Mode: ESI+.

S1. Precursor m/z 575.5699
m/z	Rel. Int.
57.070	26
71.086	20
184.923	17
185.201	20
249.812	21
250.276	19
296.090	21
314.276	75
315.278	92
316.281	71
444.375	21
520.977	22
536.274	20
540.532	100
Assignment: Losses from the precursor: H2O + NH3 to 540.532.

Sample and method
Organism or sample type: Homo sapiens
MS platform: Thermo Q Exactive Orbitrap
Run details: genotype: empty vector control; strain: CWR22res; material: prostate cancer cells; extract: butanol-methanol 1:1; condition: CWR22res_EV; chromatography: Reversed phase; Acquity CSH C18 (100 x 2.1mm, 1.7um)
Title: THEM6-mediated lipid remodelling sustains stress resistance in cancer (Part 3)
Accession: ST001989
